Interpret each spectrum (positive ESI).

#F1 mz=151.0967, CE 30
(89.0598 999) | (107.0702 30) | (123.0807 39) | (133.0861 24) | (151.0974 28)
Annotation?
Likely Triethylene glycol, OCCOCCOCCO (C6H14O4, [M+H]+). Class: Organooxygen compounds. (p = 0.73). RT = 1.6 min.
Peaks: m/z 89.0598 C4H9O2+ (piece *CCOCCO) | m/z 151.0974 C6H15O4+ (precursor)
Chance of each structure for C6H14O4 [M+H]+: Triethylene glycol, OCCOCCOCCO, p=0.73 | something else, p=0.27

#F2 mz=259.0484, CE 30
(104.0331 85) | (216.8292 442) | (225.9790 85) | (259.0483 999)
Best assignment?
The ion is C11H12KN2O3+. This ion alone may not settle the call. RT = 1.8 min

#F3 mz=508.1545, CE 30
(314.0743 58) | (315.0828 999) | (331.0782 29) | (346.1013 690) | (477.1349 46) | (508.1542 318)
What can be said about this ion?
Formula candidates: C26H26N3O6S+ 0.40. Neutral losses: C6H10O5 to 346.1013. RT = 1.8 min

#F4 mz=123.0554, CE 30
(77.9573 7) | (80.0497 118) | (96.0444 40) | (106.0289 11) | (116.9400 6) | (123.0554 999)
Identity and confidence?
Likely Nicotinamide, NC(=O)c1cccnc1 or a close isomer (C6H6N2O, [M+H]+). Class: Pyridines and derivatives. (p = 0.71). RT = 1.7 min.
Peaks: m/z 80.0497 C5H6N+ (loss of HNCO) | m/z 96.0444 C5H6NO+ (loss of HCN) | m/z 106.0289 C6H4NO+ (loss of NH3) | m/z 123.0554 C6H7N2O+ (precursor)
Chance of each structure for C6H6N2O [M+H]+: Nicotinamide, NC(=O)c1cccnc1, p=0.44 | something else, p=0.56

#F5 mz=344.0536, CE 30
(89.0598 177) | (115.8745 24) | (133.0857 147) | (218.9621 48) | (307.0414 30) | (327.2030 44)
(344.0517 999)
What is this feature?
Tentative composition C15H15KNO6+. This ion alone may not settle the call. RT = 1.7 min

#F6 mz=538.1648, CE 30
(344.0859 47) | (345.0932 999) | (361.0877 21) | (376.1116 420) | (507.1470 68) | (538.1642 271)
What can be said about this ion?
Formula candidates: C27H28N3O7S+ 0.13. Neutral losses: C6H10O5 to 376.1116. RT = 1.7 min

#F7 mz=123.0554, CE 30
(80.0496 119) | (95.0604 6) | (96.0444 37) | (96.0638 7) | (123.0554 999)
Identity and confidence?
Likely Nicotinamide, NC(=O)c1cccnc1 (C6H6N2O, [M+H]+). Class: Pyridines and derivatives. (p = 0.88). RT = 1.6 min.
Peaks: m/z 80.0496 C5H6N+ (loss of HNCO) | m/z 95.0604 C5H7N2+ (loss of CO) | m/z 96.0444 C5H6NO+ (loss of HCN) | m/z 123.0554 C6H7N2O+ (precursor)
Chance of each structure for C6H6N2O [M+H]+: Nicotinamide, NC(=O)c1cccnc1, p=0.88 | Isonicotinamide, NC(=O)c1ccncc1, p=0.04 | something else, p=0.08

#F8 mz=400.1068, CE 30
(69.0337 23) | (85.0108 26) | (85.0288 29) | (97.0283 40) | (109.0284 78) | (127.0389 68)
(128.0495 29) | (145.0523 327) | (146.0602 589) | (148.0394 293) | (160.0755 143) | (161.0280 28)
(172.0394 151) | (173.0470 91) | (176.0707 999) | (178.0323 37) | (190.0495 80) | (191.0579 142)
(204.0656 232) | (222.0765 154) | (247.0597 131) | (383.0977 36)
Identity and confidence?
Tentative composition C17H22NO8S+. (p = 0.81). RT = 1.6 min.
Peaks: m/z 109.0284 C6H5O2+ | m/z 127.0389 C6H7O3+ | m/z 145.0523 C9H7NO+• | m/z 146.0602 C9H8NO+ | m/z 148.0394 C8H6NO2+ | m/z 160.0755 C10H10NO+ | m/z 172.0394 C10H6NO2+ | m/z 176.0707 C10H10NO2+ | m/z 190.0495 C10H8NO3+ | m/z 191.0579 C10H9NO3+• | m/z 204.0656 C11H10NO3+ | m/z 222.0765 C11H12NO4+ | m/z 247.0597 C13H11O5+

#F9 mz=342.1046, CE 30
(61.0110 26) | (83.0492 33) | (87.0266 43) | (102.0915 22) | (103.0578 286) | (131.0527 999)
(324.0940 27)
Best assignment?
Formula candidates: C12H24NO6S2+ 0.55. If right, neutral C12H23NO6S2, [M+H]+. Assuming C12H24NO6S2+: assigned ions: 131.0527 C6H11OS+, 103.0578 C5H11S+, 87.0266 C4H7S+. RT = 1.8 min

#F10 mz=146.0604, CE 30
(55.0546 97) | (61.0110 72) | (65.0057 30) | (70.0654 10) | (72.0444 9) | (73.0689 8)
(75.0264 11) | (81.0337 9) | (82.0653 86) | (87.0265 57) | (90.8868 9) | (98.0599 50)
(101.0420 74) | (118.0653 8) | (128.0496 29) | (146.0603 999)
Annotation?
Tentative composition C9H8NO+. The spectrum may be mixed. RT = 1.6 min

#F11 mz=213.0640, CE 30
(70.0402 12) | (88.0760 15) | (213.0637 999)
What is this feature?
The ion is C10H10N2NaO2+. This ion alone may not settle the call. RT = 1.8 min

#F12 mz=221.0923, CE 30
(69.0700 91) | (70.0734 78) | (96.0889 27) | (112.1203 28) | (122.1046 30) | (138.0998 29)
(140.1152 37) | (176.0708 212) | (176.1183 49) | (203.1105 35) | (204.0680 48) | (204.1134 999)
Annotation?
Tentative composition C11H13N2O3+. Some main peaks are unassigned, so the spectrum may be mixed. The spectrum may be mixed. RT = 1.6 min

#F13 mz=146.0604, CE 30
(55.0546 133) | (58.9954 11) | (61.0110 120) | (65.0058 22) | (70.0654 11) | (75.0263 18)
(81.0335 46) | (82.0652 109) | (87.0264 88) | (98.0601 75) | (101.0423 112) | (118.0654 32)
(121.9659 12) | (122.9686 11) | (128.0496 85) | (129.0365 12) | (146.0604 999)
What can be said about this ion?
Tentative composition C9H8NO+. The spectrum may be mixed. RT = 1.7 min

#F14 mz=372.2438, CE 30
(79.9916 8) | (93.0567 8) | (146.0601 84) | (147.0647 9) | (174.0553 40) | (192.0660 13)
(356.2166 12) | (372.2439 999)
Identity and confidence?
Tentative composition C25H30N3+. This scan alone may not settle the call. RT = 1.7 min

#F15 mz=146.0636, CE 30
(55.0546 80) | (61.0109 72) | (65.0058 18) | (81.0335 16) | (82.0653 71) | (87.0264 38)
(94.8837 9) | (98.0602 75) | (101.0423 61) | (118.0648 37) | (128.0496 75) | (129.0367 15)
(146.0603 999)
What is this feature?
Neutral losses: NH3 to 129.0367, CH3NO to 101.0423, CH4S to 98.0602. Small ions: 98.0602 C5H8NO+, 82.0653 C5H8N+, 55.0546 C4H7+. RT = 1.8 min

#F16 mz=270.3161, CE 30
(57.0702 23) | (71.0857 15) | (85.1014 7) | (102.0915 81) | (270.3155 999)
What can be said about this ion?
The ion is C18H40N+. RT = 1.6 min

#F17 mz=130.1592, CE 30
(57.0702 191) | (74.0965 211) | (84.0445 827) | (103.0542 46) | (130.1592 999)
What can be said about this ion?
The ion is C8H20N+. The spectrum may be mixed. RT = 1.6 min

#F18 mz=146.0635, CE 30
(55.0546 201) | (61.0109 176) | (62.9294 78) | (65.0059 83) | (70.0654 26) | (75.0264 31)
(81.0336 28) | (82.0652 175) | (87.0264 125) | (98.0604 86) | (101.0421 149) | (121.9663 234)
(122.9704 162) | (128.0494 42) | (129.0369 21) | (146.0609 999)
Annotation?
Neutral losses: CH3NO to 101.0421, CH4S to 98.0604. Small ions: 98.0604 C5H8NO+, 82.0652 C5H8N+, 70.0654 C4H8N+, 55.0546 C4H7+. RT = 1.7 min

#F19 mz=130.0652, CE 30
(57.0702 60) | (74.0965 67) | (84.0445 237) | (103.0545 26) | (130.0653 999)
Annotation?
Tentative composition C9H8N+. The spectrum may be mixed. RT = 1.6 min

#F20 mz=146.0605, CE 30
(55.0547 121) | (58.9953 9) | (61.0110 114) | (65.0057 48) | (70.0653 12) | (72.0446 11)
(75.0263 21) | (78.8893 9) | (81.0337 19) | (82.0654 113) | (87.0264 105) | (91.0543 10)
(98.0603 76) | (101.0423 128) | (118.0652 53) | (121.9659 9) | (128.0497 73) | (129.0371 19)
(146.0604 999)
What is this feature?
Tentative composition C9H8NO+. The spectrum may be mixed. RT = 1.8 min

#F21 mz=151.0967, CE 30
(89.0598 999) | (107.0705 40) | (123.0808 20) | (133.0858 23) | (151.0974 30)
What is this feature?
Likely Triethylene glycol, OCCOCCOCCO (C6H14O4, [M+H]+). Class: Organooxygen compounds. (p = 0.73). RT = 1.6 min.
Peaks: m/z 89.0598 C4H9O2+ (piece *CCOCCO) | m/z 151.0974 C6H15O4+ (precursor)
Chance of each structure for C6H14O4 [M+H]+: Triethylene glycol, OCCOCCOCCO, p=0.73 | something else, p=0.27

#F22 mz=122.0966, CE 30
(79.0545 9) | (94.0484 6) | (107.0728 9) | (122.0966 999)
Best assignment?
Likely formula C8H11N ([M+H]+, ion C8H12N+). (p = 0.84). RT = 1.8 min.
Peaks: m/z 79.0545 C6H7+ (loss of C2H5N) | m/z 107.0728 C7H9N+• | m/z 122.0966 C8H12N+ (precursor)
Chance of each structure for C8H11N [M+H]+: 2,5-Xylidine, Cc1ccc(C)c(N)c1, p=0.34 | 3,5-Xylidine, Cc1cc(C)cc(N)c1, p=0.10 | 2,3-Xylidine, Cc1cccc(N)c1C, p=0.09 | 2,4,6-Trimethylpyridine, Cc1cc(C)nc(C)c1, p=0.07 | 2,4-Dimethylaniline, Cc1ccc(N)c(C)c1, p=0.07 | something else, p=0.33

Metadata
Sample origin: Arabidopsis thaliana
Acquired on: Thermo Q Exactive HF hybrid Orbitrap
Method: HILIC amide, positive mode
Material: plant tissue
Project: Arabidopsis Nit1 knockout metabolomics
